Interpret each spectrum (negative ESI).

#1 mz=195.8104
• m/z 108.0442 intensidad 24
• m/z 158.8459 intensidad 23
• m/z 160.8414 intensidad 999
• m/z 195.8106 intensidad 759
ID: Reads as inorganic or metal-containing ion. This scan alone may not settle the call. Estimated probability 0.78. Observed at 1.9 min. Energy setting: 30.

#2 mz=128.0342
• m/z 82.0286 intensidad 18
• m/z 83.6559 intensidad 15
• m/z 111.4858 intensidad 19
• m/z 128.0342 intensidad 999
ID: The ion is C5H6NO3-. This scan alone may not settle the call. Observed at 1.9 min. Energy setting: 30.

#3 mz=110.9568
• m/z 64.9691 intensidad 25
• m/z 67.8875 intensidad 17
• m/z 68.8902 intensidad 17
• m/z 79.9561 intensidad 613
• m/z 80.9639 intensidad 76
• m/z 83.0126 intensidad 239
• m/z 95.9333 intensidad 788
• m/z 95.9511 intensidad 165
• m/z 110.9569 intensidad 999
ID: Reads as inorganic or metal-containing ion. This scan alone may not settle the call. Estimated probability 0.76. The spectrum may be mixed. Observed at 1.9 min. Energy setting: 30.

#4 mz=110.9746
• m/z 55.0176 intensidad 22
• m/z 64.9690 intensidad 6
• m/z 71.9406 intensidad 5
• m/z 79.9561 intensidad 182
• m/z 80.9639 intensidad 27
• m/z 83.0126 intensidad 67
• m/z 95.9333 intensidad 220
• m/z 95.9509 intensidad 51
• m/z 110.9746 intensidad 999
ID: Reads as inorganic or metal-containing ion. Estimated probability 0.80. The spectrum may be mixed. Observed at 1.9 min. Energy setting: 30.

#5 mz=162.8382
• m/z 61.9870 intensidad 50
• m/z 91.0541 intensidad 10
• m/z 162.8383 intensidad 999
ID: Reads as inorganic or metal-containing ion. This scan alone may not settle the call. Estimated probability 0.78. Observed at 1.9 min. Energy setting: 30.

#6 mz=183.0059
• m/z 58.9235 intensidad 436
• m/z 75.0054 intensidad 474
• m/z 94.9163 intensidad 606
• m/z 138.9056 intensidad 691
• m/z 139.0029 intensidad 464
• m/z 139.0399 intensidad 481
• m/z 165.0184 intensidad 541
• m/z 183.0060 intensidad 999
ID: Best ion formula, uncertain: C5H8ClO5-. This ion alone may not settle the call. Much of the strong signal is not assigned to this ion. Observed at 1.9 min. Energy setting: 30.

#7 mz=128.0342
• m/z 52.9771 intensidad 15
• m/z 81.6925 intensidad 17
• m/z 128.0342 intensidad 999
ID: The ion is C5H6NO3-. This scan alone may not settle the call. Observed at 1.9 min. Energy setting: 30.

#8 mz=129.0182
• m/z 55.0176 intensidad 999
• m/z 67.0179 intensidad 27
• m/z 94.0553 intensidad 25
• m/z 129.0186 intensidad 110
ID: The ion is C5H5O4-. This scan alone may not settle the call. Estimated probability 0.95. Observed at 1.9 min. Energy setting: 30.
Assigned peaks: m/z 55.0176 C3H3O- (loss of C2H2O3); m/z 129.0186 C5H5O4- (precursor)

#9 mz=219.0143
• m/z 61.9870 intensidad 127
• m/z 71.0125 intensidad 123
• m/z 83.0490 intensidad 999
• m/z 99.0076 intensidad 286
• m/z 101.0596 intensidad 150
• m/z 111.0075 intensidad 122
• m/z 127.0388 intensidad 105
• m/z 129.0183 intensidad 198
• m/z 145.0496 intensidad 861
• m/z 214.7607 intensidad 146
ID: Best ion formula, uncertain: C7H7O8-. Estimated probability 0.62. Observed at 1.9 min. Energy setting: 30.
Assigned peaks: m/z 71.0125 C3H3O2- (loss of C4H4O6); m/z 99.0076 C4H3O3- (loss of C3H4O5); m/z 111.0075 C5H3O3- (loss of C2H4O5); m/z 129.0183 C5H5O4- (loss of C2H2O4)

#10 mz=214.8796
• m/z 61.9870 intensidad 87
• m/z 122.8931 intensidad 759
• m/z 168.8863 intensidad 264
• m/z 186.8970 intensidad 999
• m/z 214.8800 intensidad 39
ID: Reads as inorganic or metal-containing ion. Estimated probability 0.80. Observed at 1.9 min. Energy setting: 30.

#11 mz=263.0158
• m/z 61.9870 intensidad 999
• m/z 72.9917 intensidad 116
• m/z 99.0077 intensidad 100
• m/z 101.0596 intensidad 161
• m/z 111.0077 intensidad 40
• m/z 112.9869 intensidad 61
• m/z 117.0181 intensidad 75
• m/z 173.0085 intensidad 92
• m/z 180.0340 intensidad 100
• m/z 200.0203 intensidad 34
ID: Best ion formula, uncertain: C7H7N2O9-. Estimated probability 0.70. Observed at 2.0 min. Energy setting: 30.
Assigned peaks: m/z 72.9917 C2HO3- (loss of C5H6N2O6); m/z 99.0077 C4H3O3- (loss of C3H4N2O6); m/z 111.0077 C5H3O3- (loss of C2H4N2O6); m/z 112.9869 C4HO4- (loss of C3H6N2O5); m/z 117.0181 C4H5O4- (loss of C3H2N2O5); m/z 173.0085 C6H5O6- (loss of CH2N2O3)

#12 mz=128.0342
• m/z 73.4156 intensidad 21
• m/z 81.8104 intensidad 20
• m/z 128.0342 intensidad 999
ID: The ion is C5H6NO3-. This scan alone may not settle the call. Observed at 2.0 min. Energy setting: 30.

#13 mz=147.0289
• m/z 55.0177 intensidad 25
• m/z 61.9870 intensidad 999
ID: Best ion formula, uncertain: C5H7O5-. This ion alone may not settle the call. Much of the strong signal is not assigned to this ion. The spectrum may be mixed. Observed at 2.0 min. Energy setting: 30.

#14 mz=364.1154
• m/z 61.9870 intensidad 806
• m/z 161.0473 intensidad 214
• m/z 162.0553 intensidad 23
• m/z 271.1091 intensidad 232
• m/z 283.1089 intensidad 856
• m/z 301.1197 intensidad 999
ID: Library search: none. Ranked ion formulas (unconfirmed): C14H23NO8P- 0.41. Observed at 2.0 min. Energy setting: 30.

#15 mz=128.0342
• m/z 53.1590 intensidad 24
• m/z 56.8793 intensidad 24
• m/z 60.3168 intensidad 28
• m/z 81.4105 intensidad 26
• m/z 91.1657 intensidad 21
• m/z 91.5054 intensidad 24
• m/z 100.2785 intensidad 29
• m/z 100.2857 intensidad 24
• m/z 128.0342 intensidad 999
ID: Best ion formula, uncertain: C5H6NO3-. This scan alone may not settle the call. Observed at 2.0 min. Energy setting: 30.

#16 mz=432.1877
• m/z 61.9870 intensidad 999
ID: Best ion formula, uncertain: C19H30NO10-. This scan alone may not settle the call. Estimated probability 0.76. Observed at 2.1 min. Energy setting: 30.

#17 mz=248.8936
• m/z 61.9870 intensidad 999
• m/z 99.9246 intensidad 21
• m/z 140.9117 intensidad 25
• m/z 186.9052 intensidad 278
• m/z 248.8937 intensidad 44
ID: Reads as inorganic or metal-containing ion. Estimated probability 0.80. Observed at 2.1 min. Energy setting: 30.

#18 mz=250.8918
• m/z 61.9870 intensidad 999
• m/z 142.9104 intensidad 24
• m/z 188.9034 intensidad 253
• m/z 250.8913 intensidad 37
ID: Reads as inorganic or metal-containing ion. Estimated probability 0.80. Observed at 2.1 min. Energy setting: 30.

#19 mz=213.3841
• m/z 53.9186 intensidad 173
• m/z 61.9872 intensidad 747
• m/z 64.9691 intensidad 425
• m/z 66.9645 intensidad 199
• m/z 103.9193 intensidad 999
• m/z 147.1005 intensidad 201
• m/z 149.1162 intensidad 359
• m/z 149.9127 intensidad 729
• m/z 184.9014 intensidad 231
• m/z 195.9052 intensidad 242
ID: Reads as inorganic or metal-containing ion. This scan alone may not settle the call. Estimated probability 0.75. Observed at 2.1 min. Energy setting: 30.

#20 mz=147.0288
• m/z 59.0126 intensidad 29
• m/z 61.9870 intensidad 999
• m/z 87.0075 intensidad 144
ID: Best ion formula, uncertain: C5H7O5-. Much of the strong signal is not assigned to this ion. The spectrum may be mixed. Observed at 2.2 min. Energy setting: 30.

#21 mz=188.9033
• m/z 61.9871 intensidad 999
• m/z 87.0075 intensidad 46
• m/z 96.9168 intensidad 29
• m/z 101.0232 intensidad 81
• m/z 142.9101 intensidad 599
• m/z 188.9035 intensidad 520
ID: Reads as inorganic or metal-containing ion. Estimated probability 0.80. Observed at 2.2 min. Energy setting: 30.

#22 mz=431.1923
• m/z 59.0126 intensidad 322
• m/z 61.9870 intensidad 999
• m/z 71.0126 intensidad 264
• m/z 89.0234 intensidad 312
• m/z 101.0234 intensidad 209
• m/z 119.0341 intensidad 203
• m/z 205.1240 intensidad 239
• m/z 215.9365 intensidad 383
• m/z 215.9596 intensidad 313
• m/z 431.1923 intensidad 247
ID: The ion is C20H31O10-. Observed at 2.2 min. Energy setting: 30.

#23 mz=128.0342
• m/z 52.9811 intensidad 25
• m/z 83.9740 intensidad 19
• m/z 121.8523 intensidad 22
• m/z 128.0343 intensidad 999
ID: Best ion formula, uncertain: C5H6NO3-. This scan alone may not settle the call. Observed at 2.2 min. Energy setting: 30.

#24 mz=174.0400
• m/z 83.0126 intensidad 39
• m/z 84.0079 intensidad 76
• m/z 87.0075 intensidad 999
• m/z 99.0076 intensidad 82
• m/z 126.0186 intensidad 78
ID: Best ion formula, uncertain: C6H8NO5-. Estimated probability 0.67. Observed at 2.2 min. Energy setting: 30.
Assigned peaks: m/z 84.0079 C3H2NO2- (loss of C3H6O3); m/z 87.0075 C3H3O3- (loss of C3H5NO2); m/z 99.0076 C4H3O3- (loss of C2H5NO2); m/z 126.0186 C5H4NO3- (loss of CH4O2)

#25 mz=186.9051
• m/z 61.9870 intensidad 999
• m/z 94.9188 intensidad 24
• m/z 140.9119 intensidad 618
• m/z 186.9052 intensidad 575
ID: Reads as inorganic or metal-containing ion. Estimated probability 0.80. Observed at 2.3 min. Energy setting: 30.

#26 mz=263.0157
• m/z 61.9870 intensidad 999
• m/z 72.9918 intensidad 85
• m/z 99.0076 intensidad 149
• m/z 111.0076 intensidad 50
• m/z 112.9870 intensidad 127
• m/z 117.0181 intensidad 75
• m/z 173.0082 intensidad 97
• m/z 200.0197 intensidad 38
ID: Best ion formula, uncertain: C7H7N2O9-. Estimated probability 0.70. Observed at 2.3 min. Energy setting: 30.
Assigned peaks: m/z 72.9918 C2HO3- (loss of C5H6N2O6); m/z 99.0076 C4H3O3- (loss of C3H4N2O6); m/z 111.0076 C5H3O3- (loss of C2H4N2O6); m/z 112.9870 C4HO4- (loss of C3H6N2O5); m/z 117.0181 C4H5O4- (loss of C3H2N2O5); m/z 173.0082 C6H5O6- (loss of CH2N2O3)

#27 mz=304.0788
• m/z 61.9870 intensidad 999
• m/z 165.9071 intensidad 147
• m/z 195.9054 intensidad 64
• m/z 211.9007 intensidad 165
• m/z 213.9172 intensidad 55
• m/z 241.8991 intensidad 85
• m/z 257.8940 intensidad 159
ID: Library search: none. Ranked ion formulas (unconfirmed): C10H14N3O8- 0.14. Observed at 2.4 min. Energy setting: 30.

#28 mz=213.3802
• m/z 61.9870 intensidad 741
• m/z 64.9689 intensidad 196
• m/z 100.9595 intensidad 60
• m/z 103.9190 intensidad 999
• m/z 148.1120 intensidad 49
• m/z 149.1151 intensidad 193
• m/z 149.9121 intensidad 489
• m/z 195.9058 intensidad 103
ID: Reads as inorganic or metal-containing ion. Estimated probability 0.80. Observed at 2.4 min. Energy setting: 30.

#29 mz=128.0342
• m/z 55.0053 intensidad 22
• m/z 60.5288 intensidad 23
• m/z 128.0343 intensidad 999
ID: Best ion formula, uncertain: C5H6NO3-. This scan alone may not settle the call. Observed at 2.5 min. Energy setting: 30.

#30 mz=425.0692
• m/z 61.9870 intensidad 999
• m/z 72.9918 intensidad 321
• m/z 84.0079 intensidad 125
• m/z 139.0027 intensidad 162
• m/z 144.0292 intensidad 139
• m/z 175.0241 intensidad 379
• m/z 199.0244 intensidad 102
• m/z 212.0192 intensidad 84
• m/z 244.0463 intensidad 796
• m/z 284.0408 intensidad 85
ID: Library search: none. Ranked ion formulas (unconfirmed): C12H18N4O11P- 0.18; C14H21N2O9S2- 0.10; C17H17N2O9S- 0.09. Small ions: 84.0079 C3H2NO2-, 72.9918 C2HO3-. Observed at 2.5 min. Energy setting: 30.

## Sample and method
Source: Arabidopsis thaliana
Acquired on: Thermo Q Exactive HF hybrid Orbitrap
Sample: method: HILIC amide, negative mode; material: plant tissue
Dataset: Arabidopsis Nit1 knockout metabolomics
Repository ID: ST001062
